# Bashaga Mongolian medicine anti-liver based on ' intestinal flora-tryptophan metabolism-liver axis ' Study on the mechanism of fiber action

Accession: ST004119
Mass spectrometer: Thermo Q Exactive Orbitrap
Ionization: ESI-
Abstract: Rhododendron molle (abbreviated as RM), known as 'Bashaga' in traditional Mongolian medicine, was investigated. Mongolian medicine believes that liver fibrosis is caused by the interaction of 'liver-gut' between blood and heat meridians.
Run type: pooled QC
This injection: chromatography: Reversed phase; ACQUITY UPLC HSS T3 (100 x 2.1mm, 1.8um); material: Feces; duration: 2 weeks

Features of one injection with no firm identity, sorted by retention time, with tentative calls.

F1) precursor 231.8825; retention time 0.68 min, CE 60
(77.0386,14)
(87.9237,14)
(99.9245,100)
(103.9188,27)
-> Reads as inorganic or metal-containing ion.

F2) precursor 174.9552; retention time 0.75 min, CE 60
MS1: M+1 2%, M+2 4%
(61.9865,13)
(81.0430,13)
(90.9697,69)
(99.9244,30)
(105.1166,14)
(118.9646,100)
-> Reads as inorganic or metal-containing ion.

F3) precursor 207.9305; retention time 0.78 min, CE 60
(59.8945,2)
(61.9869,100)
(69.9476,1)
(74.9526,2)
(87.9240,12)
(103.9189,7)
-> Reads as inorganic or metal-containing ion. The spectrum may be mixed.

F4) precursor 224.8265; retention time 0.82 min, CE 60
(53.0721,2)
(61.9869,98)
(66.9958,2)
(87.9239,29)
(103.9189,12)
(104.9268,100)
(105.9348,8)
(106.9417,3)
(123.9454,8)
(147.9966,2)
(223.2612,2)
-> Reads as inorganic or metal-containing ion.

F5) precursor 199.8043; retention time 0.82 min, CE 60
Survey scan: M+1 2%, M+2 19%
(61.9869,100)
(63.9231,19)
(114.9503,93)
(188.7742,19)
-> Reads as inorganic or metal-containing ion.

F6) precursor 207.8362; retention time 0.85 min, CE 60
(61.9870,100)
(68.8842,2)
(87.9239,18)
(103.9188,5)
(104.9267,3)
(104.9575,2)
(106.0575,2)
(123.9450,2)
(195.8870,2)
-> Reads as inorganic or metal-containing ion. The spectrum may be mixed.

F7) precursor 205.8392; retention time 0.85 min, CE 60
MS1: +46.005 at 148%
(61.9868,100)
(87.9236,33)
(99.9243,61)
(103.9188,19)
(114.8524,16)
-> Reads as inorganic or metal-containing ion. This scan alone may not settle the call.

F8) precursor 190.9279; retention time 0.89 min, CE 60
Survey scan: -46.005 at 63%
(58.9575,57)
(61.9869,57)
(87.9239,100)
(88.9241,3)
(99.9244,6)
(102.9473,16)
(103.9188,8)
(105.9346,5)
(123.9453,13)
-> Reads as inorganic or metal-containing ion.

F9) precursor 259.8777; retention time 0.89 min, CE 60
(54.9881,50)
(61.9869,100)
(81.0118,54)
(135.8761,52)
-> Reads as inorganic or metal-containing ion.

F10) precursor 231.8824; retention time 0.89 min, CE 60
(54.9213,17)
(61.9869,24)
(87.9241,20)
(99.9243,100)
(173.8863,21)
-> Reads as inorganic or metal-containing ion.

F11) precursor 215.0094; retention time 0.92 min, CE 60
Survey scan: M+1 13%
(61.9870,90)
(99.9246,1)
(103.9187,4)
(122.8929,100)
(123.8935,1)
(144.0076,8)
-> Reads as inorganic or metal-containing ion.

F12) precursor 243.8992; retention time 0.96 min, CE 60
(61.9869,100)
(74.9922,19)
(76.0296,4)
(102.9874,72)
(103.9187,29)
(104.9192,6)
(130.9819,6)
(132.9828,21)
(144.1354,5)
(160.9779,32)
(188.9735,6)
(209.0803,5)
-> Reads as inorganic or metal-containing ion.

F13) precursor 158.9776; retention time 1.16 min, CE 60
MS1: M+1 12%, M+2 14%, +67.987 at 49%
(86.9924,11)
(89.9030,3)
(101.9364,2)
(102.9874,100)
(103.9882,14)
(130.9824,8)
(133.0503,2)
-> Reads as inorganic or metal-containing ion.

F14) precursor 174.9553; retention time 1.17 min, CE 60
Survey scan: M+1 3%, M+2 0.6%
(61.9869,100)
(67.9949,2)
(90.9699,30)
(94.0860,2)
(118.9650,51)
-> Reads as inorganic or metal-containing ion. This scan alone may not settle the call.

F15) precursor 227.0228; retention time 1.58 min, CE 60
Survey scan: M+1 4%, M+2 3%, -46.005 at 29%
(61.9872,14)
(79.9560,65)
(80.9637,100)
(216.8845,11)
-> Reads as inorganic or metal-containing ion.

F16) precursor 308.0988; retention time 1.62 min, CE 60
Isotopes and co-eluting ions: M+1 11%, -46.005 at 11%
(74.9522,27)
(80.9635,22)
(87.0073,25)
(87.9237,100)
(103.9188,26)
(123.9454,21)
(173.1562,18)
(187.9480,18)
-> The ion is C11H18NO9-. This scan alone may not settle the call. Some main peaks are unassigned, so the spectrum may be mixed.

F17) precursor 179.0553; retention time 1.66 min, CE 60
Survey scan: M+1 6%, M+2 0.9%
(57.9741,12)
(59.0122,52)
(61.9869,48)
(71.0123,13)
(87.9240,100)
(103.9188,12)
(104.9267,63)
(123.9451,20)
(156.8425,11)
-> Reads as inorganic or metal-containing ion.

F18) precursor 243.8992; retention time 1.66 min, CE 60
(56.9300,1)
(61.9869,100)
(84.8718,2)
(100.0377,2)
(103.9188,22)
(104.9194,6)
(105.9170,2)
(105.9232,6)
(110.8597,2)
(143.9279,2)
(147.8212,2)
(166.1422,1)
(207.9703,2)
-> Reads as inorganic or metal-containing ion.

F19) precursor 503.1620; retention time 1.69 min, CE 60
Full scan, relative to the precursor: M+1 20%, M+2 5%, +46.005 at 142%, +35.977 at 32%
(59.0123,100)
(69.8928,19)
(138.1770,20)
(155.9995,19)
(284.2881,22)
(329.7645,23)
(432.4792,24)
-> Ion formula probably C18H31O16-. Some main peaks are unassigned, so the spectrum may be mixed.

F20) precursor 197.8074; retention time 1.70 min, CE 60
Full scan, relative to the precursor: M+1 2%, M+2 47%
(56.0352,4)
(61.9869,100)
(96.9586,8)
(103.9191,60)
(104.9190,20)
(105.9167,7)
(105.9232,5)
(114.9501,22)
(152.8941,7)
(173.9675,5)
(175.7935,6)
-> Reads as inorganic or metal-containing ion.

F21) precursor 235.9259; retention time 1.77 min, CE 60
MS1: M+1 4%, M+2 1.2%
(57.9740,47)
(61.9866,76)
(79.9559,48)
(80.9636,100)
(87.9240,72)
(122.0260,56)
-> Reads as inorganic or metal-containing ion.

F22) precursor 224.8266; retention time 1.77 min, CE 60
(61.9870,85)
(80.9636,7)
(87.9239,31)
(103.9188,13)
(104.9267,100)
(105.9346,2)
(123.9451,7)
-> Reads as inorganic or metal-containing ion.

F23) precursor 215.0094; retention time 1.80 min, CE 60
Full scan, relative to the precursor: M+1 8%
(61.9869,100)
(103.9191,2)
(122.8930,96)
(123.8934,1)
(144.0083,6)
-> Reads as inorganic or metal-containing ion.

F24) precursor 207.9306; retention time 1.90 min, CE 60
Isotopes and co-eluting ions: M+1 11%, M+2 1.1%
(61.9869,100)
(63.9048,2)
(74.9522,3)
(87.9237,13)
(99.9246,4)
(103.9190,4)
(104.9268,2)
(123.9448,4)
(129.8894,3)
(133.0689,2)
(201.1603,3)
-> Reads as inorganic or metal-containing ion.

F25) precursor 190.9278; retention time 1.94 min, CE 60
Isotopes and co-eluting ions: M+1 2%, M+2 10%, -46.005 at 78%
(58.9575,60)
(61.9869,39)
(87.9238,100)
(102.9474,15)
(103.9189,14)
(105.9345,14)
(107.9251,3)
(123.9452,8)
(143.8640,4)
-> Reads as inorganic or metal-containing ion.
